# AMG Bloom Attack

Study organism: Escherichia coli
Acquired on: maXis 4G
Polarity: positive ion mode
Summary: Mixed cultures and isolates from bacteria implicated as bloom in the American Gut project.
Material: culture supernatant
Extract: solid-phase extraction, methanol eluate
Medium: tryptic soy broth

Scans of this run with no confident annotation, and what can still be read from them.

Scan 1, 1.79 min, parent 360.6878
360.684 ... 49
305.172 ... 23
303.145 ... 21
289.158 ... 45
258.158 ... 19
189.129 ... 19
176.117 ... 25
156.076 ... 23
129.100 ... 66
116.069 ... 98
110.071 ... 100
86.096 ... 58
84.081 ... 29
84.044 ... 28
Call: Fragments with one fitting formula: 116.069 C5H10NO2+, 86.096 C5H12N+, 84.081 C5H10N+. Possible markers: 86.096 (leucine or isoleucine immonium), 84.081 (lysine or pipecolate immonium).

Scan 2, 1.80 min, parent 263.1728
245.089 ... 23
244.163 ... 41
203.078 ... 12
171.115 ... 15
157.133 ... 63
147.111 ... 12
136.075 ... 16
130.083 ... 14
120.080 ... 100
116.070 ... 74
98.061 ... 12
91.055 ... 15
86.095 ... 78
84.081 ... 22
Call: Fragments with one fitting formula: 147.111 C6H15N2O2+, 116.070 C5H10NO2+, 86.095 C5H12N+, 84.081 C5H10N+. Possible markers: 86.095 (leucine or isoleucine immonium), 84.081 (lysine or pipecolate immonium). Formula candidates: C15H23N2O2+ 0.10.

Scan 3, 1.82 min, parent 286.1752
217.133 ... 9
212.144 ... 12
157.097 ... 14 = C7H13N2O2+ (C6H11NO2 lost)
144.116 ... 10
143.116 ... 68 = C7H15N2O+ (C6H9NO3 lost)
129.101 ... 23 = C6H13N2O+ (C7H11NO3 lost)
120.081 ... 24 = C8H10N+ (C5H14N2O4 lost)
116.071 ... 100 = C5H10NO2+ (C8H14N2O2 lost)
110.072 ... 28
106.051 ... 13 = C3H8NO3+ (C10H16N2O lost)
98.060 ... 8 = C5H8NO+ (C8H16N2O3 lost)
86.096 ... 49 = C5H12N+
84.078 ... 15
84.045 ... 13 = C4H6NO+
Call: Likely formula C13H23N3O4 ([M+H]+, ion C13H24N3O4+). Likely class: Carboxylic acids and derivatives.
Ranked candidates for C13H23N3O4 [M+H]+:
Gly-Leu-Pro, CC(C)CC(NC(=O)CN)C(=O)N1CCCC1C(=O)O (0.26)
Gly-Ile-Pro, CCC(C)C(NC(=O)CN)C(=O)N1CCCC1C(=O)O (0.11)
CC(C)CC(N)C(=O)NCC(=O)N1CCCC1C(=O)O (0.05)
something else (0.58)

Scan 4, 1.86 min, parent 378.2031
378.202 ... 23 = precursor
376.194 ... 28
279.135 ... 73 = C14H19N2O4+ (C5H9NO lost)
261.125 ... 54
244.169 ... 7 = C16H22NO+ (C3H6N2O4 lost)
235.143 ... 7 = C13H19N2O2+ (C6H9NO3 lost)
234.135 ... 19
233.130 ... 100
186.125 ... 16
169.133 ... 8 = C9H17N2O+
147.113 ... 8 = C6H15N2O2+
136.076 ... 25 = C8H10NO+
116.070 ... 24 = C5H10NO2+
86.097 ... 9 = C5H12N+
Call: Likely formula C19H27N3O5 ([M+H]+, ion C19H28N3O5+).

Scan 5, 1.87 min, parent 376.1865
376.187 ... 21 = precursor
279.136 ... 43
261.124 ... 75 = C14H17N2O3+ (C5H9NO2 lost)
234.132 ... 16
233.129 ... 100 = C13H17N2O2+ (C6H9NO3 lost)
227.172 ... 14
197.128 ... 18 = C10H17N2O2+ (C9H9NO3 lost)
189.124 ... 16 = C8H17N2O3+ (C11H9NO2 lost)
181.097 ... 18 = C9H13N2O2+ (C10H13NO3 lost)
136.074 ... 42 = C8H10NO+
129.100 ... 18
116.071 ... 22 = C5H10NO2+
110.072 ... 24
86.096 ... 37 = C5H12N+
Call: Ion formula probably C19H26N3O5+.
Ranked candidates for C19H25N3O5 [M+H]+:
Pro-Tyr-Pro, O=C(NC(Cc1ccc(O)cc1)C(=O)N1CCCC1C(=O)O)C1CCCN1 (0.20)
O=C(NC(Cc1ccccc1O)C(=O)N1CCCC1C(=O)O)C1CCCN1 (in silico) (0.04)
O=C(NC(Cc1cccc(O)c1)C(=O)N1CCCC1C(=O)O)C1CCCN1 (in silico) (0.04)
something else (0.72)

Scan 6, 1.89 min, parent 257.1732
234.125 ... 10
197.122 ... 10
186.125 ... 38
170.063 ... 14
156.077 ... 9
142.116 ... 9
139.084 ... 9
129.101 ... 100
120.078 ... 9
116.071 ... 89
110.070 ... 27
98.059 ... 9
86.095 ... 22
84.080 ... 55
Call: Fragments with one fitting formula: 86.095 C5H12N+, 84.080 C5H10N+. Possible markers: 86.095 (leucine or isoleucine immonium), 84.080 (lysine or pipecolate immonium).

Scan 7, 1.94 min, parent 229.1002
229.100 ... 45 = precursor
182.099 ... 10
181.097 ... 100 = C9H13N2O2+ (CH4S lost)
153.102 ... 9 = C8H13N2O+ (C2H4OS lost)
125.070 ... 27 = C6H9N2O+ (C4H8OS lost)
84.044 ... 3
Call: [M+H]+ of C10H16N2O2S; a weak lead is cyclo(methionylpropyl), CSCCC1NC(=O)C2CCCN2C1=O or something close to it.
Ranked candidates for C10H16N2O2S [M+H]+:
cyclo(methionylpropyl), CSCCC1NC(=O)C2CCCN2C1=O (0.60)
something else (0.40)

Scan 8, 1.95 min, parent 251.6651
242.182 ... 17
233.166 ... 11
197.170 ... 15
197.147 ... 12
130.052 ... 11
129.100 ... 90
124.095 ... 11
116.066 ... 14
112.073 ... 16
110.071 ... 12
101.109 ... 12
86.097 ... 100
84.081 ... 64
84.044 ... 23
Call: Unassigned.

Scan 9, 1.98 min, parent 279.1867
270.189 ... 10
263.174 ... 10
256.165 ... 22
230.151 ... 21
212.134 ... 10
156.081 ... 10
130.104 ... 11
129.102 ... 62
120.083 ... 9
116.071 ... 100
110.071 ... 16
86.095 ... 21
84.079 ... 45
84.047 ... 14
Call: Fragments with one fitting formula: 156.081 C11H10N+, 116.071 C5H10NO2+, 86.095 C5H12N+, 84.079 C5H10N+. Possible markers: 86.095 (leucine or isoleucine immonium), 84.079 (lysine or pipecolate immonium).

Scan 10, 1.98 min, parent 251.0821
251.082 ... 70 = precursor
242.187 ... 17
232.115 ... 23
193.118 ... 15
156.084 ... 30 = C8H14NS+ (C2H2NNaO2 lost)
155.079 ... 33 = C5H12N2NaO2+ (C5H4S lost)
129.102 ... 81 = C6H13N2O+ (C4H3NaOS lost)
123.099 ... 19
120.079 ... 26
110.070 ... 30
100.111 ... 14 = C6H14N+ (C4H2NNaO2S lost)
87.101 ... 14
86.096 ... 100 = C5H12N+ (C5H4NNaO2S lost)
84.081 ... 77 = C5H10N+ (C5H6NNaO2S lost)
Call: Likely formula C10H16N2O2S ([M+Na]+, ion C10H16N2NaO2S+). Another ion of the same compound would help confirm this.

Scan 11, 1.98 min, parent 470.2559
452.247 ... 6 = C21H34N5O6+ (H2O lost)
245.133 ... 12
244.129 ... 100 = C10H18N3O4+
229.102 ... 15
227.086 ... 12
209.129 ... 13 = C11H17N2O2+
199.091 ... 8
181.134 ... 30 = C10H17N2O+
181.096 ... 10 = C9H13N2O2+
153.139 ... 5 = C9H17N2+
151.087 ... 7 = C8H11N2O+
147.077 ... 11 = C5H11N2O3+
130.049 ... 5 = C5H8NO3+
123.091 ... 6 = C7H11N2+
Call: Ion formula probably C21H36N5O7+. Another ion of the same compound would help confirm this.

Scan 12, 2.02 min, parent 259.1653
259.167 ... 100 = precursor
188.071 ... 10
168.141 ... 8
152.992 ... 8
147.116 ... 16 = C11H15+ (CH8N2O4 lost)
143.114 ... 10
130.086 ... 11 = C6H12NO2+ (C6H11NO2 lost)
129.104 ... 34 = C6H13N2O+ (C6H10O3 lost)
120.080 ... 26 = C8H10N+ (C4H13NO4 lost)
101.105 ... 7 = C5H13N2+ (C7H10O4 lost)
86.097 ... 25 = C5H12N+ (C7H11NO4 lost)
85.085 ... 10
85.065 ... 10 = C5H9O+ (C7H14N2O3 lost)
84.080 ... 79 = C5H10N+ (C7H13NO4 lost)
Call: Likely formula C12H22N2O4 ([M+H]+, ion C12H23N2O4+).
Ranked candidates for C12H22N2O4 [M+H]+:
N6-Cyclopentyloxycarbon-yl-lysine (Cyc), NC(CCCCNC(=O)OC1CCCC1)C(=O)O (0.14)
something else (0.86)

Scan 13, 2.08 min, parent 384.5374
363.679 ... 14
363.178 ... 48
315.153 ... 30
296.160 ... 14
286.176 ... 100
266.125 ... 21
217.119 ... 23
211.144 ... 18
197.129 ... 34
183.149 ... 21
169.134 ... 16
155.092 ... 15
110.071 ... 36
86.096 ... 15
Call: Fragments with one fitting formula: 86.096 C5H12N+.

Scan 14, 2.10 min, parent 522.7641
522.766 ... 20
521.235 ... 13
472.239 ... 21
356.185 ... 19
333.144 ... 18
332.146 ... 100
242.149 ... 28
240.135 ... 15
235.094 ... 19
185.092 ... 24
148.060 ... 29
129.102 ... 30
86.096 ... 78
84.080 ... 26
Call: Fragments with one fitting formula: 86.096 C5H12N+, 84.080 C5H10N+. Possible markers: 86.096 (leucine or isoleucine immonium), 84.080 (lysine or pipecolate immonium).

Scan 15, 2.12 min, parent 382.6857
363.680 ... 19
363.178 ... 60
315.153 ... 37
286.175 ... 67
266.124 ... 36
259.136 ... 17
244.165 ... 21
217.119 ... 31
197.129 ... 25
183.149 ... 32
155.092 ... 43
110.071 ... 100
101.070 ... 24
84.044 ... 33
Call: Fragments with one fitting formula: 101.070 C4H9N2O+.

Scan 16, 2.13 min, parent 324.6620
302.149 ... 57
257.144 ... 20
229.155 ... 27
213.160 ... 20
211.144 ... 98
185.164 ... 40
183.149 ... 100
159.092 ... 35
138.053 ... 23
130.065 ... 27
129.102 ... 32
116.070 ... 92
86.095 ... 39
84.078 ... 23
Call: Fragments with one fitting formula: 116.070 C5H10NO2+, 86.095 C5H12N+. Possible markers: 86.095 (leucine or isoleucine immonium).

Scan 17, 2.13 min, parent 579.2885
576.802 ... 28
576.299 ... 45
419.719 ... 27
376.190 ... 21
350.138 ... 29 = C10H20N7O7+
315.172 ... 18
314.171 ... 100
266.124 ... 25
235.119 ... 18
229.155 ... 33 = C11H21N2O3+
217.118 ... 31
155.092 ... 20 = C6H11N4O+
120.047 ... 21
110.070 ... 25 = C5H8N3+
Call: Likely formula C25H38N8O8 ([M+H]+, ion C25H39N8O8+).

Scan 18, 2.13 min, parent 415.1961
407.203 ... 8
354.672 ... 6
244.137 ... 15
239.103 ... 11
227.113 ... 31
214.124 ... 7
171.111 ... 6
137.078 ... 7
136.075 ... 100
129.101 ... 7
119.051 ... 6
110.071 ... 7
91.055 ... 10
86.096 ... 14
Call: Fragments with one fitting formula: 91.055 C7H7+, 86.096 C5H12N+.

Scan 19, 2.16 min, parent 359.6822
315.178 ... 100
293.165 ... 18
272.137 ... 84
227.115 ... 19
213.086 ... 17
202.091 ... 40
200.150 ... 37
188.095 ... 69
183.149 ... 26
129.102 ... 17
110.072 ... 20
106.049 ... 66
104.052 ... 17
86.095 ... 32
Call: Fragments with one fitting formula: 106.049 C3H8NO3+, 86.095 C5H12N+. Possible markers: 86.095 (leucine or isoleucine immonium).

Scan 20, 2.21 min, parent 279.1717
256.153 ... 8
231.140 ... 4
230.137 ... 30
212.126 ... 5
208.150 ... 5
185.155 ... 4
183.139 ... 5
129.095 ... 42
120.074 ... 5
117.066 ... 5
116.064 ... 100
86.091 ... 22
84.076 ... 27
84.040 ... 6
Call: Ion formula probably C15H23N2O3+. This scan alone may not settle the call. Much of the strong signal is not assigned to this ion.

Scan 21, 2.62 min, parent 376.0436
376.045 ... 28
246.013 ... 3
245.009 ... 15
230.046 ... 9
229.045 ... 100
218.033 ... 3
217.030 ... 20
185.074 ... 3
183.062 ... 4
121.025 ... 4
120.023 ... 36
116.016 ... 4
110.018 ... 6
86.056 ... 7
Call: Formula candidates: C12H14N3O9S+ 0.15.

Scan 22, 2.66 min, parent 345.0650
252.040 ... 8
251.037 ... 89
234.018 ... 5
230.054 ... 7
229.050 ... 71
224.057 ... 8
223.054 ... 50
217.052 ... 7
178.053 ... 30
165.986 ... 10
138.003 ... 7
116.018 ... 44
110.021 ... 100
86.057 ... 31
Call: Formula candidates: C15H13N4O4S+ 0.27.

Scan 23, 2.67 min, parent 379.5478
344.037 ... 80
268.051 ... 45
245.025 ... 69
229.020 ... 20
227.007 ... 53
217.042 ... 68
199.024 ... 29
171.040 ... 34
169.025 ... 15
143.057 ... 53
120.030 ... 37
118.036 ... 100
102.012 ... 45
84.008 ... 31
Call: Fragments with one fitting formula: 84.008 C3H2NO2+.

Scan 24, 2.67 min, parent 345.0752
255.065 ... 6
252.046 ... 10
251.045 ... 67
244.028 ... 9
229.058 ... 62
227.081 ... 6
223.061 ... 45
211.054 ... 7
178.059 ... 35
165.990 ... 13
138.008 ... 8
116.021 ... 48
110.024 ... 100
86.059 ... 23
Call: Fragments with one fitting formula: 110.024 C5H4NO2+, 86.059 C4H8NO+. Formula candidates: C13H17N2O7S+ 0.22.

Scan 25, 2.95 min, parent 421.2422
229.154 ... 4 = C11H21N2O3+ (C10H12N2O2 lost)
216.144 ... 8
215.137 ... 62 = C10H19N2O3+
208.114 ... 7
207.112 ... 100 = C11H15N2O2+
179.117 ... 20 = C10H15N2O+
152.126 ... 5
151.122 ... 71 = C9H15N2+
Call: Likely formula C21H32N4O5 ([M+H]+, ion C21H33N4O5+). Likely class: Carboxylic acids and derivatives.

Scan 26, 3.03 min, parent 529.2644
381.163 ... 3
380.159 ... 15 = C21H22N3O4+ (C6H15NO3 lost)
284.108 ... 7
283.106 ... 60
256.117 ... 15
255.112 ... 100 = C15H15N2O2+
230.156 ... 4
229.154 ... 24 = C11H21N2O3+
228.120 ... 12
227.117 ... 82 = C14H15N2O+
158.058 ... 4
131.069 ... 7
130.064 ... 38 = C9H8N+
Call: Ion formula probably C27H37N4O7+. Another ion of the same compound would help confirm this.

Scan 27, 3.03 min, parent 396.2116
396.210 ... 21 = precursor
350.204 ... 8 = C18H28N3O4+ (CH2O2 lost)
280.142 ... 6 = C17H18N3O+ (C2H12O5 lost)
279.132 ... 33 = C14H19N2O4+ (C5H11NO2 lost)
269.149 ... 21 = C13H21N2O4+ (C6H9NO2 lost)
251.137 ... 14 = C13H19N2O3+ (C6H11NO3 lost)
224.150 ... 13
223.143 ... 100 = C12H19N2O2+ (C7H11NO4 lost)
195.149 ... 9 = C11H19N2O+
194.117 ... 30 = C11H16NO2+
182.117 ... 8 = C10H16NO2+
154.123 ... 21 = C9H16NO+
140.071 ... 9 = C7H10NO2+
138.055 ... 9 = C7H8NO2+
Call: Likely formula C19H29N3O6 ([M+H]+, ion C19H30N3O6+). Likely class: Carboxylic acids and derivatives.

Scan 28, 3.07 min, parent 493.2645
493.263 ... 18 = precursor
447.260 ... 15 = C23H35N4O5+ (CH2O2 lost)
377.185 ... 8
376.185 ... 25 = C19H26N3O5+ (C5H11NO2 lost)
348.190 ... 29 = C18H26N3O4+ (C6H11NO3 lost)
280.136 ... 15
279.133 ... 100 = C14H19N2O4+
269.149 ... 20 = C13H21N2O4+
251.136 ... 8
229.154 ... 11 = C11H21N2O3+
223.143 ... 71 = C12H19N2O2+
215.139 ... 13 = C10H19N2O3+
195.122 ... 13
194.117 ... 90 = C11H16NO2+
Call: Likely formula C24H36N4O7 ([M+H]+, ion C24H37N4O7+).

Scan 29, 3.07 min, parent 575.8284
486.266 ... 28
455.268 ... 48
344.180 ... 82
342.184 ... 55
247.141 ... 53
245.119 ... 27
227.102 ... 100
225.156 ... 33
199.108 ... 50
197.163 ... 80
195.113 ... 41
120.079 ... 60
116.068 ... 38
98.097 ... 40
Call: Fragments with one fitting formula: 98.097 C6H12N+.
